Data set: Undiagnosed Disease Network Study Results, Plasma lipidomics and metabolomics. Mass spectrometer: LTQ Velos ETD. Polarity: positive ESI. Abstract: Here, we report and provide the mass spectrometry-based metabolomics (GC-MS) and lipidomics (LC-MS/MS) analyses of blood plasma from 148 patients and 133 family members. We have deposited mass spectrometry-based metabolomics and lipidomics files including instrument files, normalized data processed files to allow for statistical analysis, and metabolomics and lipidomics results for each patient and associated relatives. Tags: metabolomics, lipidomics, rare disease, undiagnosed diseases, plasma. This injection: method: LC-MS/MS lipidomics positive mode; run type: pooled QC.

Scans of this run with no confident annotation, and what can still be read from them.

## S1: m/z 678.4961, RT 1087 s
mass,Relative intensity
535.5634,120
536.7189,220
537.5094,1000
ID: Reads as inorganic or metal-containing ion. This scan alone may not settle the call. Estimated probability 0.73.

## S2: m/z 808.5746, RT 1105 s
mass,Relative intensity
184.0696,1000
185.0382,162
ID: Best ion formula, uncertain: C46H81NO8P+. What was isolated is the M+2 isotope of that ion.

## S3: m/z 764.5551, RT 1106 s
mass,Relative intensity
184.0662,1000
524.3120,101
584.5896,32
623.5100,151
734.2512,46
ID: Best ion formula, uncertain: C44H79NO7P+.

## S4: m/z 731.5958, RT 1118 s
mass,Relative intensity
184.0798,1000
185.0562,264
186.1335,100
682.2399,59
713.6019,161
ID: Best ion formula, uncertain: C41H82N2O6P+. What was isolated is the M+2 isotope of that ion.

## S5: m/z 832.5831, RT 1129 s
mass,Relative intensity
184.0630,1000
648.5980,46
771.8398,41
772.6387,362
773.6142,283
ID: Best ion formula, uncertain: C48H83NO8P+. This scan alone may not settle the call.

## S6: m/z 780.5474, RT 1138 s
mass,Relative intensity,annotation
146.9815,643,C2H5NaO4P+
178.8622,67,
181.7821,62,
187.1807,61,
222.8249,61,
224.1220,63,
259.2876,62,
267.8088,66,
332.8165,59,
416.0490,62,
516.2952,68,
559.6856,72,
575.5020,341,
597.4833,1000,
613.3264,66,
700.2593,76,
721.4750,768,C39H71NaO8P+ (C3H9N lost)
745.0497,71,
780.5547,321,C42H80NNaO8P+ (precursor)
ID: Ion C42H80NNaO8P+, likely [M+Na]+ of C42H80NO8P; structure open. Class: Glycerophospholipids. Estimated probability 0.80.

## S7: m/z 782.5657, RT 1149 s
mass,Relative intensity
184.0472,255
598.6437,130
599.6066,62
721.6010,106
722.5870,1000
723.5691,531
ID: Best ion formula, uncertain: C44H81NO8P+. This scan alone may not settle the call.

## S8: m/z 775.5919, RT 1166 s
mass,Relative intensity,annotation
146.9817,1000,
184.0733,42,C5H15NO4P+
272.2963,32,
474.2967,63,C24H45NO6P+
570.5468,528,
592.5286,658,C37H70NO4+ (C5H14NO4P lost)
716.5215,157,C39H75NO8P+ (C3H9N lost)
775.5944,49,C42H84N2O8P+ (precursor)
ID: Best ion formula, uncertain: C42H84N2O8P+. This scan alone may not settle the call. Estimated probability 0.72.

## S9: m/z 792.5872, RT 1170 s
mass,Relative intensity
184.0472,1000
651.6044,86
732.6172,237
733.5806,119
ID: Best ion formula, uncertain: C46H83NO7P+. Much of the strong signal is not assigned to this ion.

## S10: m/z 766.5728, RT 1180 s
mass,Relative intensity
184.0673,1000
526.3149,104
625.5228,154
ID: Ion formula C44H81NO7P+; adduct and structure open. Much of the strong signal is not assigned to this ion.

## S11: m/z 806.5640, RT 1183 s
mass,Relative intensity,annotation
146.9817,456,C2H5NaO4P+
184.0731,92,
601.5182,258,
623.5004,1000,
747.4924,456,C41H73NaO8P+ (C3H9N lost)
806.5657,230,C44H82NNaO8P+ (precursor)
ID: Best ion formula, uncertain: C44H82NNaO8P+. This scan alone may not settle the call. Estimated probability 0.73.

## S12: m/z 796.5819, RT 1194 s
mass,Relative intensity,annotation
184.0969,1000,C9H14NO3+
655.5854,145,
673.5790,54,
736.5818,202,
737.5674,135,C43H80NO6P+•
753.5396,445,C43H78O8P+ (C2H5N lost)
ID: Best ion formula, uncertain: C45H83NO8P+.

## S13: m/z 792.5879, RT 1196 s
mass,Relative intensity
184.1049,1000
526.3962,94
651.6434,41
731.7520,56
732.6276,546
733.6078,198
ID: Best ion formula, uncertain: C46H83NO7P+. This scan alone may not settle the call. Much of the strong signal is not assigned to this ion.

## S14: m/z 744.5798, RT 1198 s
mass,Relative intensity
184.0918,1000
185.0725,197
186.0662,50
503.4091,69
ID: Best ion formula, uncertain: C42H81NO7P+. What was isolated is the M+2 isotope of that ion.

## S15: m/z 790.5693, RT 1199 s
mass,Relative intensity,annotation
146.9818,196,C2H5NaO4P+
585.5239,178,C39H69O3+
586.5274,31,
607.5064,430,
608.5096,82,
731.4984,1000,C41H73NaO7P+ (C3H9N lost)
732.5024,195,
790.5726,146,C44H82NNaO7P+ (precursor)
ID: Ion C44H82NNaO7P+, likely [M+Na]+ of C44H82NO7P; structure open. Estimated probability 0.74.

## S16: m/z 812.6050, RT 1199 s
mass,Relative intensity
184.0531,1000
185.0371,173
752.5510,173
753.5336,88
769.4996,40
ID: Best ion formula, uncertain: C46H85NO8P+. What was isolated is the M+2 isotope of that ion.

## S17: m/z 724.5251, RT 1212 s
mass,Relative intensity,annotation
361.3916,291,
364.2485,1000,C21H34NO4+
706.5565,159,
ID: Likely the lipid PE 36:3 (C41H76NO8P, [M+H-H2O]+). Estimated probability 0.72.

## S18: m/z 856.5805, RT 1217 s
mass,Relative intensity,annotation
146.9817,309,C2H5NaO4P+
513.2373,40,
651.5344,186,C43H71O4+
673.5160,1000,
797.5092,156,C45H75NaO8P+ (C3H9N lost)
ID: Tentatively the lipid PC 40:6 (C48H84NO8P, [M+Na]+). Estimated probability 0.61.

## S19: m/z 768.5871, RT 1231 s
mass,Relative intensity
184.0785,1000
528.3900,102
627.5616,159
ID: Best ion formula, uncertain: C44H83NO7P+. Much of the strong signal is not assigned to this ion.
